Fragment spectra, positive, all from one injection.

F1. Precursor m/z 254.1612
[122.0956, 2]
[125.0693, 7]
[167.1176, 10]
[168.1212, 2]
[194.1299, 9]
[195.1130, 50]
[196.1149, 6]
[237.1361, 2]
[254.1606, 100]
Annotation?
C11H20N5O2+; most likely C11H19N5O2 as [M+H]+. No structure assigned. Likely class: Carboxylic acids and derivatives. A better scan would help confirm this. It comes off at 1.3 min.
Annotated peaks: 167.1176: C9H15N2O+; 195.1130: C10H15N2O2+; 254.1606: precursor
Candidates for C11H19N5O2 [M+H]+, with the chance of each: Verpacamide A, NC(N)=NCCCC1NC(=O)C2CCCN2C1=O 0.46; something else 0.54

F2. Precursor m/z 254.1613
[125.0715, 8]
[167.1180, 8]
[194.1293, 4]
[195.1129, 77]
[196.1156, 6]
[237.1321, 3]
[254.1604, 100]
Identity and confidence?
[M+H]+ of C11H19N5O2; a weak lead is Verpacamide A, NC(N)=NCCCC1NC(=O)C2CCCN2C1=O or something close to it. Likely class: Carboxylic acids and derivatives. It comes off at 1.6 min.
Annotated peaks: 167.1180: C9H15N2O+; 195.1129: C10H15N2O2+; 254.1604: precursor
Candidates for C11H19N5O2 [M+H]+, with the chance of each: Verpacamide A, NC(N)=NCCCC1NC(=O)C2CCCN2C1=O 0.59; something else 0.41

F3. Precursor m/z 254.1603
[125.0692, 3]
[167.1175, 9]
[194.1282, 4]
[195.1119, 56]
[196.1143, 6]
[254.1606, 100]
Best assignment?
[M+H]+ of C11H19N5O2; a weak lead is Verpacamide A, NC(N)=NCCCC1NC(=O)C2CCCN2C1=O or something close to it. Likely class: Carboxylic acids and derivatives. It comes off at 1.5 min.
Annotated peaks: 167.1175: C9H15N2O+; 194.1282: C10H16N3O+; 195.1119: C10H15N2O2+; 254.1606: precursor
Candidates for C11H19N5O2 [M+H]+, with the chance of each: Verpacamide A, NC(N)=NCCCC1NC(=O)C2CCCN2C1=O 0.60; something else 0.40

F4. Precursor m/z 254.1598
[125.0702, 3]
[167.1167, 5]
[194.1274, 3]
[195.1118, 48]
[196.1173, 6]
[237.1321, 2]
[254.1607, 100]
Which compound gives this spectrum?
[M+H]+ of C11H19N5O2; a weak lead is Verpacamide A, NC(N)=NCCCC1NC(=O)C2CCCN2C1=O or something close to it. Likely class: Carboxylic acids and derivatives. It comes off at 1.5 min.
Annotated peaks: 125.0702: C6H9N2O+; 167.1167: C9H15N2O+; 194.1274: C10H16N3O+; 195.1118: C10H15N2O2+; 254.1607: precursor
Candidates for C11H19N5O2 [M+H]+, with the chance of each: Verpacamide A, NC(N)=NCCCC1NC(=O)C2CCCN2C1=O 0.59; something else 0.41

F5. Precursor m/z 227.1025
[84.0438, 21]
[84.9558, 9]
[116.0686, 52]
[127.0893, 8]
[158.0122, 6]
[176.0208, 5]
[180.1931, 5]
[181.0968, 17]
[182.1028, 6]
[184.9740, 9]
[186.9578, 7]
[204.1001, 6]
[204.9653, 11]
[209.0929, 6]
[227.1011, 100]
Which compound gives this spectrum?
The ion is C10H15N2O4+. A better scan would help confirm this. It comes off at 1.9 min.

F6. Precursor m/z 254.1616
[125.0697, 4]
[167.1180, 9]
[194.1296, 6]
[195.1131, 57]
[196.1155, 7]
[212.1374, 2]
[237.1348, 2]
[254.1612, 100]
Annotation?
The ion is C11H20N5O2+. A better scan would help confirm this. It comes off at 1.4 min.

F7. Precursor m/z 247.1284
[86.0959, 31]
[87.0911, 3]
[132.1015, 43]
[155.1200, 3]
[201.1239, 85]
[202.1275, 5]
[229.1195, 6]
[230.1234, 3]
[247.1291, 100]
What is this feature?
The ion is C10H19N2O5+. A better scan would help confirm this. It comes off at 1.9 min.

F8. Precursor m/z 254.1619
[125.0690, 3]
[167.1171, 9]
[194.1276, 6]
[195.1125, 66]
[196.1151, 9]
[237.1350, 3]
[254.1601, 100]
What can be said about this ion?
[M+H]+ of C11H19N5O2; a weak lead is Verpacamide A, NC(N)=NCCCC1NC(=O)C2CCCN2C1=O or something close to it. Likely class: Carboxylic acids and derivatives. It comes off at 1.6 min.
Annotated peaks: 167.1171: C9H15N2O+; 194.1276: C10H16N3O+; 195.1125: C10H15N2O2+; 254.1601: precursor
Candidates for C11H19N5O2 [M+H]+, with the chance of each: Verpacamide A, NC(N)=NCCCC1NC(=O)C2CCCN2C1=O 0.59; something else 0.41

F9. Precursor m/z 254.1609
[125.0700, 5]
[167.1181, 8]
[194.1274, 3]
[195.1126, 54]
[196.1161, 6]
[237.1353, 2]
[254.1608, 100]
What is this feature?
[M+H]+ of C11H19N5O2; a weak lead is Verpacamide A, NC(N)=NCCCC1NC(=O)C2CCCN2C1=O or something close to it. Likely class: Carboxylic acids and derivatives. It comes off at 1.8 min.
Annotated peaks: 125.0700: C6H9N2O+; 167.1181: C9H15N2O+; 194.1274: C10H16N3O+; 195.1126: C10H15N2O2+; 254.1608: precursor
Candidates for C11H19N5O2 [M+H]+, with the chance of each: Verpacamide A, NC(N)=NCCCC1NC(=O)C2CCCN2C1=O 0.59; something else 0.41

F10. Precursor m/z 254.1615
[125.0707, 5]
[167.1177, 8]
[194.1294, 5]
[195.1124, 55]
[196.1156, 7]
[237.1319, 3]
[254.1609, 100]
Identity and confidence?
[M+H]+ of C11H19N5O2; a weak lead is Verpacamide A, NC(N)=NCCCC1NC(=O)C2CCCN2C1=O or something close to it. Likely class: Carboxylic acids and derivatives. It comes off at 1.7 min.
Annotated peaks: 125.0707: C6H9N2O+; 167.1177: C9H15N2O+; 195.1124: C10H15N2O2+; 254.1609: precursor
Candidates for C11H19N5O2 [M+H]+, with the chance of each: Verpacamide A, NC(N)=NCCCC1NC(=O)C2CCCN2C1=O 0.60; something else 0.40

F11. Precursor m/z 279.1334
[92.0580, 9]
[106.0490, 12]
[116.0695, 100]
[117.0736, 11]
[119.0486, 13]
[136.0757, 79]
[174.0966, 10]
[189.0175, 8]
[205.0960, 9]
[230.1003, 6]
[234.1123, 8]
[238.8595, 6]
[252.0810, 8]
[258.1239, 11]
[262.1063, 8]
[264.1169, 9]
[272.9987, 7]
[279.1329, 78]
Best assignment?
[M+H]+ of C14H18N2O4; a weak lead is tyrosyl-proline, NC(Cc1ccc(O)cc1)C(=O)N1CCCC1C(=O)O or something close to it. Likely class: Carboxylic acids and derivatives. It comes off at 2.1 min.
Annotated peaks: 106.0490: C3H8NO3+; 116.0695: C5H10NO2+; 119.0486: C8H7O+; 136.0757: C8H10NO+; 205.0960: C11H13N2O2+; 234.1123: C13H16NO3+; 262.1063: C14H16NO4+; 279.1329: precursor
Candidates for C14H18N2O4 [M+H]+, with the chance of each: tyrosyl-proline, NC(Cc1ccc(O)cc1)C(=O)N1CCCC1C(=O)O 0.45; something else 0.55

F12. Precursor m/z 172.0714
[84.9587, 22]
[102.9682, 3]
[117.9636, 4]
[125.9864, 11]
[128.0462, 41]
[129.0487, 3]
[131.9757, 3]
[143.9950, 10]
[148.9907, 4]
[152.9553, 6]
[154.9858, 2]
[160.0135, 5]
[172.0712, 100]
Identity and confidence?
The ion is C6H10N3O3+. A better scan would help confirm this. It comes off at 1.6 min.

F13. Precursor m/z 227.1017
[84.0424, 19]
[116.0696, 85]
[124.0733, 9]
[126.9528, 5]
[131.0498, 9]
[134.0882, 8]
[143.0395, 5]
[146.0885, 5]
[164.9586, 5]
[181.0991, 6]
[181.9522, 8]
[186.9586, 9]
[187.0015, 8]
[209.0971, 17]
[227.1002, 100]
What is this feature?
[M+H]+ of C10H14N2O4; a weak lead is PyroGlu-Pro, O=C1CCC(C(=O)N2CCCC2C(=O)O)N1 or something close to it. Likely class: Carboxylic acids and derivatives. A better scan would help confirm this. It comes off at 1.9 min.
Annotated peaks: 116.0696: C5H10NO2+; 227.1002: precursor
Candidates for C10H14N2O4 [M+H]+, with the chance of each: PyroGlu-Pro, O=C1CCC(C(=O)N2CCCC2C(=O)O)N1 0.16; CC1=NC(C(=O)N2CCCC2C(=O)O)CO1 0.04; something else 0.80

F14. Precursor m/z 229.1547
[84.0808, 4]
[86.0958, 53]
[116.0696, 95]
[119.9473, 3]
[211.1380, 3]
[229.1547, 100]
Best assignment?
C11H21N2O3+; most likely C11H20N2O3 as [M+H]+. No structure assigned. A better scan would help confirm this. It comes off at 2.3 min.
Annotated peaks: 84.0808: C5H10N+; 86.0958: C5H12N+; 116.0696: C5H10NO2+; 229.1547: precursor
Candidates for C11H20N2O3 [M+H]+, with the chance of each: H-Ile-Pro-OH, CCC(C)C(N)C(=O)N1CCCC1C(=O)O 0.17; Leucylproline, CC(C)CC(N)C(=O)N1CCCC1C(=O)O 0.13; something else 0.70

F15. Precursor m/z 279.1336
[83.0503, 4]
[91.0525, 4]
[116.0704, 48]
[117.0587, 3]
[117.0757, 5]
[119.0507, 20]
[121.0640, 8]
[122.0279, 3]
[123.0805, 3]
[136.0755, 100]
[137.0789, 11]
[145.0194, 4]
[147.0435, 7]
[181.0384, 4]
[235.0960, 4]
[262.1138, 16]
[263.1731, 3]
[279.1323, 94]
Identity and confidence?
[M+H]+ of C14H18N2O4; probably tyrosyl-proline, NC(Cc1ccc(O)cc1)C(=O)N1CCCC1C(=O)O or a near isomer. A better scan would help confirm this. It comes off at 2.1 min.
Annotated peaks: 116.0704: C5H10NO2+; 121.0640: C8H9O+; 136.0755: C8H10NO+; 147.0435: C9H7O2+; 279.1323: precursor
Candidates for C14H18N2O4 [M+H]+, with the chance of each: tyrosyl-proline, NC(Cc1ccc(O)cc1)C(=O)N1CCCC1C(=O)O 0.81; something else 0.19

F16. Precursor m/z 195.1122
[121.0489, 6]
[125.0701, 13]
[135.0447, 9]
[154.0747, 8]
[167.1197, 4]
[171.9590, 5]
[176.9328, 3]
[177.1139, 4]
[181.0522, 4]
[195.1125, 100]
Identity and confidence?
C10H15N2O2+; most likely C10H14N2O2 as [M+H]+. No structure assigned. It comes off at 1.8 min.

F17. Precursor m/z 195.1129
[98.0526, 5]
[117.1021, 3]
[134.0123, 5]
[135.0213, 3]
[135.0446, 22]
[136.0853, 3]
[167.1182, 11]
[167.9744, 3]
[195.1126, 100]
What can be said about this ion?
Ion formula probably C10H15N2O2+. A better scan would help confirm this. It comes off at 1.8 min.

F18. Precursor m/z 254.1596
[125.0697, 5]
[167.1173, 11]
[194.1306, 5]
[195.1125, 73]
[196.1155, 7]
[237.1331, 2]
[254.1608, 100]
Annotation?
[M+H]+ of C11H19N5O2; a weak lead is Verpacamide A, NC(N)=NCCCC1NC(=O)C2CCCN2C1=O or something close to it. Likely class: Carboxylic acids and derivatives. It comes off at 1.6 min.
Annotated peaks: 125.0697: C6H9N2O+; 167.1173: C9H15N2O+; 195.1125: C10H15N2O2+; 254.1608: precursor
Candidates for C11H19N5O2 [M+H]+, with the chance of each: Verpacamide A, NC(N)=NCCCC1NC(=O)C2CCCN2C1=O 0.59; something else 0.41

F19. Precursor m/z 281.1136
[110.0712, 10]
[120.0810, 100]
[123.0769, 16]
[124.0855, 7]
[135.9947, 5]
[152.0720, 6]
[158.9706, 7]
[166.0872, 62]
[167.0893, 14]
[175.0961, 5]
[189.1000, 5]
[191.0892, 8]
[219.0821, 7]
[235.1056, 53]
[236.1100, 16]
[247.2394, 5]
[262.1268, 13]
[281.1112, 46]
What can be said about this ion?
The ion is C13H17N2O5+. A better scan would help confirm this. It comes off at 2.2 min.

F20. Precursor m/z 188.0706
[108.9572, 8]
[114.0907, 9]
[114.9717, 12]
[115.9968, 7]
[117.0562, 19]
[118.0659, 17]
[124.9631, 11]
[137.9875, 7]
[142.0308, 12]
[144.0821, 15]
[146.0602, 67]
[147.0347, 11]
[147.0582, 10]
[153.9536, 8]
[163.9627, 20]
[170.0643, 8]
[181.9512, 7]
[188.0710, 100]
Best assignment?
The ion is C11H10NO2+. It comes off at 2.2 min.

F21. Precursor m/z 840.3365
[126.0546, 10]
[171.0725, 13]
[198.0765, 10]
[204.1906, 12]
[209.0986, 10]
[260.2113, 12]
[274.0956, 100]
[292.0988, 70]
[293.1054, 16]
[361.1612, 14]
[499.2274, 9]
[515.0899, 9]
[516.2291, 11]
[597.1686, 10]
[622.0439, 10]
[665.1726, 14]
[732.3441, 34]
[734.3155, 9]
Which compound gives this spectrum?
Precursor loses C12H20O10 to 516.2291. By mass alone: 126.0546 C6H8NO2+. No confident formula. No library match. It comes off at 2.1 min.

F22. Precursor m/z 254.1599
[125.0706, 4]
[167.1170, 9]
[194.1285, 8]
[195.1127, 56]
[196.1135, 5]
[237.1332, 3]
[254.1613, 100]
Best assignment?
[M+H]+ of C11H19N5O2; a weak lead is Verpacamide A, NC(N)=NCCCC1NC(=O)C2CCCN2C1=O or something close to it. Likely class: Carboxylic acids and derivatives. It comes off at 1.3 min.
Annotated peaks: 125.0706: C6H9N2O+; 167.1170: C9H15N2O+; 194.1285: C10H16N3O+; 195.1127: C10H15N2O2+; 237.1332: C11H17N4O2+; 254.1613: precursor
Candidates for C11H19N5O2 [M+H]+, with the chance of each: Verpacamide A, NC(N)=NCCCC1NC(=O)C2CCCN2C1=O 0.60; something else 0.40

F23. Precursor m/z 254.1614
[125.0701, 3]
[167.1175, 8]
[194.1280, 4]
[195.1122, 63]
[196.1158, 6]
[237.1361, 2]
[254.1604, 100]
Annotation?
[M+H]+ of C11H19N5O2; a weak lead is Verpacamide A, NC(N)=NCCCC1NC(=O)C2CCCN2C1=O or something close to it. Likely class: Carboxylic acids and derivatives. It comes off at 1.7 min.
Annotated peaks: 125.0701: C6H9N2O+; 167.1175: C9H15N2O+; 194.1280: C10H16N3O+; 195.1122: C10H15N2O2+; 254.1604: precursor
Candidates for C11H19N5O2 [M+H]+, with the chance of each: Verpacamide A, NC(N)=NCCCC1NC(=O)C2CCCN2C1=O 0.60; something else 0.40

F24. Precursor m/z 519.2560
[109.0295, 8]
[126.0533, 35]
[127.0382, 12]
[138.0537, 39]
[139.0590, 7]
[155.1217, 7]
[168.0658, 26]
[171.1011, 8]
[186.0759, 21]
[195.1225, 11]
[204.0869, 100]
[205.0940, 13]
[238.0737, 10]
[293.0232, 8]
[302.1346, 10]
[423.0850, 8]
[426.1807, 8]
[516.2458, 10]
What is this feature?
Ion formula probably C23H39N2O11+. A better scan would help confirm this. It comes off at 2.3 min.

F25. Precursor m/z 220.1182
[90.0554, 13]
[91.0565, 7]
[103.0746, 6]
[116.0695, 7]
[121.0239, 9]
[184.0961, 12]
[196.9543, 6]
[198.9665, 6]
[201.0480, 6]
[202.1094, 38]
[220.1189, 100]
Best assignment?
Precursor loses 2 H2O to 184.0961. By mass alone: 116.0695 C5H10NO2+. No confident formula. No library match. It comes off at 1.9 min.

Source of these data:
Sample origin: Homo sapiens
Instrument: maXis impact HD
Extract: 90% ethanol-water
Method: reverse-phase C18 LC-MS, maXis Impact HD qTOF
Material: stool (fecal swab)
Dataset: American Gut Phase 1 - Metabolomics
Accession: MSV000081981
